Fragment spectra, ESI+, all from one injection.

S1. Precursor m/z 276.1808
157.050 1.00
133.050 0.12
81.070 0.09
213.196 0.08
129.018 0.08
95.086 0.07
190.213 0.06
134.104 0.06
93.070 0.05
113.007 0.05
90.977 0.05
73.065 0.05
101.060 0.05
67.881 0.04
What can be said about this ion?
Tentative composition C13H26NO5+. A better scan would help confirm this. Some main peaks are unassigned, so the spectrum may be mixed. Elutes at 3.6 min.

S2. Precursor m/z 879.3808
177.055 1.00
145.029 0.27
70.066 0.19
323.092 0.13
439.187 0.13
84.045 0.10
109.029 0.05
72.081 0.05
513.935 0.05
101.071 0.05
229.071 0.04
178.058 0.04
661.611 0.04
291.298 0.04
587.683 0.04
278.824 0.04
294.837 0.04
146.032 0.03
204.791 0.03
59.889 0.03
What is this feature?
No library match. No confident formula. Small ions: 84.045 C4H6NO+, 70.066 C4H8N+. Elutes at 3.5 min.

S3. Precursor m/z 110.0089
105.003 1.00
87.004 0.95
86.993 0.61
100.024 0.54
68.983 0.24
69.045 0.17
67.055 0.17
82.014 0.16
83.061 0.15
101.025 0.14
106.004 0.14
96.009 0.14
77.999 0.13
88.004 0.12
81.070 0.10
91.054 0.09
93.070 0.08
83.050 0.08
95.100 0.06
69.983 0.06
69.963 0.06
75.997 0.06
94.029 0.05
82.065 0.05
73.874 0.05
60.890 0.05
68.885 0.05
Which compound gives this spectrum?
Reads as magnesium adduct ion (MgC3H4NO2+). Confidence 0.96. Elutes at 3.5 min.

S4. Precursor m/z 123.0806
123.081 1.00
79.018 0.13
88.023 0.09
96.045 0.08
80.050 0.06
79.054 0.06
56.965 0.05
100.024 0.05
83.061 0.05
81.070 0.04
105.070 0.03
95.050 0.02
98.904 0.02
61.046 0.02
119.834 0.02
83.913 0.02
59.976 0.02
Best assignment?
Ion C8H11O+, likely [M+H]+ of C8H10O; structure open. Elutes at 3.5 min.

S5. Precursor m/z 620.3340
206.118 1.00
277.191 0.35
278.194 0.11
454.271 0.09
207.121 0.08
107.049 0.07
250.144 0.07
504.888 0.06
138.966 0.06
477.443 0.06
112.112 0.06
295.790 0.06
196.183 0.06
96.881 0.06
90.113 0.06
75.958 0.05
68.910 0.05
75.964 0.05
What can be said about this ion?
Tentative composition C35H46N3O7+. A better scan would help confirm this. Confidence 0.71. Elutes at 3.3 min.
Assigned peaks: 107.049 = C7H7O+; 112.112 = C7H14N+; 206.118 = C12H16NO2+; 250.144 = C14H20NO3+; 277.191 = C16H25N2O2+; 454.271 = C26H36N3O4+ loss of C9H10O3

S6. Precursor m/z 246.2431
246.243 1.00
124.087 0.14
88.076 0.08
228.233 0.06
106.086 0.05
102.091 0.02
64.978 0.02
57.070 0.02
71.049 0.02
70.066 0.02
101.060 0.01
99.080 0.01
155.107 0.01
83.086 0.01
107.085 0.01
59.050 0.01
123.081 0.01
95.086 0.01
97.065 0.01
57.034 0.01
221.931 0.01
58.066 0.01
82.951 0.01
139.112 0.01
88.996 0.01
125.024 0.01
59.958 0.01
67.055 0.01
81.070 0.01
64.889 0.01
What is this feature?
The ion is C14H32NO2+. Confidence 1.00. Elutes at 3.6 min.
Assigned peaks: 57.034 = C3H5O+ loss of C11H27NO; 57.070 = C4H9+ loss of C10H23NO2; 59.050 = C3H7O+ loss of C11H25NO; 67.055 = C5H7+ loss of C9H25NO2; 71.049 = C4H7O+ loss of C10H25NO; 81.070 = C6H9+ loss of C8H23NO2; 83.086 = C6H11+ loss of C8H21NO2; 95.086 = C7H11+ loss of C7H21NO2; 97.065 = C6H9O+ loss of C8H23NO; 99.080 = C6H11O+ loss of C8H21NO; 101.060 = C5H9O2+ loss of C9H23N; 107.085 = C8H11+ loss of C6H21NO2; 228.233 = C14H30NO+ loss of H2O; 246.243 = precursor

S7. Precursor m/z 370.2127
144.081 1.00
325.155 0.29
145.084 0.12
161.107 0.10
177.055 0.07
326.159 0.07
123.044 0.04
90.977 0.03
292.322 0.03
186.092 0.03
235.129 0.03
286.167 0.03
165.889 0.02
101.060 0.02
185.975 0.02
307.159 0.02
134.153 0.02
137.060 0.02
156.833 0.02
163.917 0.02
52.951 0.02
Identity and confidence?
Tentative composition C21H28N3O3+. Confidence 0.65. Elutes at 3.4 min.
Assigned peaks: 123.044 = C7H7O2+; 144.081 = C10H10N+; 161.107 = C10H13N2+; 177.055 = C10H9O3+ loss of C11H19N3; 325.155 = C19H21N2O3+ loss of C2H7N

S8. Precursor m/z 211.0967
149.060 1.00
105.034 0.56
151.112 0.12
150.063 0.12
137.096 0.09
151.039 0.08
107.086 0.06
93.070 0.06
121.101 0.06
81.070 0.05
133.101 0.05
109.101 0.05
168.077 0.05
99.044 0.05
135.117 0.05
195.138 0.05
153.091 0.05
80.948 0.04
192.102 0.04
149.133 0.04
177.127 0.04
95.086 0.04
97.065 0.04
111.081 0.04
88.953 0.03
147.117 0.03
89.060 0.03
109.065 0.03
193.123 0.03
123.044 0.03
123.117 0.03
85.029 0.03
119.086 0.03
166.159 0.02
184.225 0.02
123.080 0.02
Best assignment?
Tentatively 2-(2-Hydroxyethoxy)ethyl benzoate, O=C(OCCOCCO)c1ccccc1 (C11H14O4, [M+H]+). Confidence 0.67. Elutes at 3.4 min.
Possible structures for C11H14O4 [M+H]+ (probability): 2-(2-Hydroxyethoxy)ethyl benzoate, O=C(OCCOCCO)c1ccccc1: 67%; something else: 33%
Assigned peaks: 81.070 = C6H9+ loss of C5H6O4; 93.070 = C7H9+ loss of C4H6O4; 99.044 = C5H7O2+ loss of C6H8O2; 105.034 = C7H5O+ loss of C4H10O3; 107.086 = C8H11+ loss of C3H4O4; 109.101 = C8H13+ loss of C3H2O4; 121.101 = C9H13+ loss of C2H2O4; 133.101 = C10H13+ loss of CH2O4; 137.096 = C9H13O+ loss of C2H2O3; 149.060 = C9H9O2+ loss of C2H6O2; 151.039 = C8H7O3+ loss of C3H8O; 153.091 = C9H13O2+ loss of C2H2O2

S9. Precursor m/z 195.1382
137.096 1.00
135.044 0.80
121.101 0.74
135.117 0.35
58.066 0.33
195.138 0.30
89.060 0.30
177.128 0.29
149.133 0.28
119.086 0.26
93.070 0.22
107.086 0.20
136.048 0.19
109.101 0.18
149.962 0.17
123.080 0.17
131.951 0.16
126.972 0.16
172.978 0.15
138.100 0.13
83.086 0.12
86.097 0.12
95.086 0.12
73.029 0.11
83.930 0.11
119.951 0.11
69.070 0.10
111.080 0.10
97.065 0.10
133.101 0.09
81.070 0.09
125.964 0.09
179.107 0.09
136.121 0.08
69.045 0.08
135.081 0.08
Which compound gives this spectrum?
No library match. No confident formula. Neutral losses: H2O to 177.128, CH2O2 to 149.133, C2H4O2 to 135.117. Small ions: 149.133 C11H17+, 137.096 C9H13O+, 135.117 C10H15+, 135.081 C9H11O+, 133.101 C10H13+, 123.080 C8H11O+, 121.101 C9H13+, 119.086 C9H11+, 111.080 C7H11O+, 109.101 C8H13+, 107.086 C8H11+, 97.065 C6H9O+, 95.086 C7H11+, 93.070 C7H9+, 89.060 C4H9O2+, 86.097 C5H12N+, 83.086 C6H11+, 81.070 C6H9+, 73.029 C3H5O2+, 69.070 C5H9+, 58.066 C3H8N+. Elutes at 3.4 min.

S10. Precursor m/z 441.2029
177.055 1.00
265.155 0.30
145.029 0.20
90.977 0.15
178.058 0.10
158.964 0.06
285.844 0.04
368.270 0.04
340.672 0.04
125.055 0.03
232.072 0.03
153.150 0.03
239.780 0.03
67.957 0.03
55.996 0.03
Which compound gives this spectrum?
Likely Diferuloyl putrescine, COc1cc(C=CC(=O)NCCCCNC(=O)C=Cc2ccc(O)c(OC)c2)ccc1O (C24H28N2O6, [M+H]+). Confidence 0.76. Elutes at 3.4 min.
Possible structures for C24H28N2O6 [M+H]+ (probability): Diferuloyl putrescine, COc1cc(C=CC(=O)NCCCCNC(=O)C=Cc2ccc(O)c(OC)c2)ccc1O: 76%; something else: 24%
Assigned peaks: 145.029 = C9H5O2+; 177.055 = C10H9O3+ feruloyl acylium; 265.155 = C14H21N2O3+ (piece *NCCCCNC(=O)C=Cc1ccc(O)c(OC)c1)

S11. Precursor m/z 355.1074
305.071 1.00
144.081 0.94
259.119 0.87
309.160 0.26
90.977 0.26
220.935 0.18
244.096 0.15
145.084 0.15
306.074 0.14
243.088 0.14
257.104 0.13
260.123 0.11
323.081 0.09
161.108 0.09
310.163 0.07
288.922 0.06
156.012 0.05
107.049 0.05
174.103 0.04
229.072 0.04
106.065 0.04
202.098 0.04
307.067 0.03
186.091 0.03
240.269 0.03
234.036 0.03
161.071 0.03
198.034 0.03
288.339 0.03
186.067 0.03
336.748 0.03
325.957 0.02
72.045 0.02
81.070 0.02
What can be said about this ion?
Ion C14H19N4O5S+, likely [M+H]+ of C14H18N4O5S; structure open. A better scan would help confirm this. Confidence 0.90. Elutes at 3.6 min.
Assigned peaks: 107.049 = C7H7O+; 144.081 = C10H10N+; 156.012 = C6H6NO2S+ loss of C8H13N3O3; 161.108 = C10H13N2+ loss of C4H6N2O5S; 174.103 = C10H12N3+ loss of C4H7NO5S; 243.088 = C12H11N4O2+ loss of C2H8O3S; 244.096 = C12H12N4O2+•; 257.104 = C13H13N4O2+ loss of CH6O3S; 259.119 = C13H15N4O2+ loss of CH4O3S; 305.071 = C13H13N4O3S+ loss of CH6O2; 323.081 = C13H15N4O4S+ loss of CH4O

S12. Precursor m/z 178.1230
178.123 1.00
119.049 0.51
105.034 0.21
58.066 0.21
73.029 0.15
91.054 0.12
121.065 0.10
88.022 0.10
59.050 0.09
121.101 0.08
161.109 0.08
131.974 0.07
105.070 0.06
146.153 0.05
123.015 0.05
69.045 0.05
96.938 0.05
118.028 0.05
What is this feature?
Tentatively trimethyl(phenacyl)azanium, C[N+](C)(C)CC(=O)c1ccccc1 (C11H16NO, [M]+). Confidence 0.53. Elutes at 3.3 min.
Possible structures for C11H16NO [M]+ (probability): trimethyl(phenacyl)azanium, C[N+](C)(C)CC(=O)c1ccccc1: 53%; something else: 47%
Assigned peaks: 58.066 = C3H8N+ loss of C8H8O; 59.050 = C3H7O+ loss of C8H9N; 91.054 = C7H7+ loss of C4H9NO; 105.034 = C7H5O+ loss of C4H11N; 105.070 = C8H9+ loss of C3H7NO; 119.049 = C8H7O+ loss of C3H9N; 121.065 = C8H9O+ loss of C3H7N; 121.101 = C9H13+ loss of C2H3NO; 178.123 = precursor

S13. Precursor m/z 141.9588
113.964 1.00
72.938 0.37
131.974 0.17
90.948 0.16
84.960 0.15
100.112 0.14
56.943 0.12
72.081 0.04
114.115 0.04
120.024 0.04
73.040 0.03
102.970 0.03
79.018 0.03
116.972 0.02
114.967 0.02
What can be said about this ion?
Reads as inorganic or metal-containing ion. Confidence 0.80. Elutes at 3.5 min.

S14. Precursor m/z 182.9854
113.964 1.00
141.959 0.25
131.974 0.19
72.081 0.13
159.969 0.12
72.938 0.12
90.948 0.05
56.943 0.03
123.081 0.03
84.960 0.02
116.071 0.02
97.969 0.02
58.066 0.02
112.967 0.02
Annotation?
Reads as inorganic or metal-containing ion. Confidence 0.80. Elutes at 3.5 min.

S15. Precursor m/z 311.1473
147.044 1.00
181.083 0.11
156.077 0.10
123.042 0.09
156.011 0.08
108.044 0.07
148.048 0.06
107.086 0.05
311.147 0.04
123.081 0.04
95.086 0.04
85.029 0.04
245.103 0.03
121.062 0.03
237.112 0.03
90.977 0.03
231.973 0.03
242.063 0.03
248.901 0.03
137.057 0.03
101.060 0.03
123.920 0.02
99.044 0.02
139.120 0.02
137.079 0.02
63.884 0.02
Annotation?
Tentative composition C14H24NaO6+. This ion alone may not settle the call. Confidence 0.86. Elutes at 3.4 min.
Assigned peaks: 107.086 = C8H11+; 123.042 = C5H8NaO2+ loss of C9H16O4; 123.081 = C8H11O+ loss of C6H13NaO5; 147.044 = C9H7O2+ loss of C5H17NaO4; 181.083 = C8H14NaO3+ loss of C6H10O3; 311.147 = precursor

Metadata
Species: Mus musculus
MS platform: Q Exactive
Material: feces
Method: C18 positive mode DDA Q Exactive
Study: Maternal Infant Mouse Antibiotics
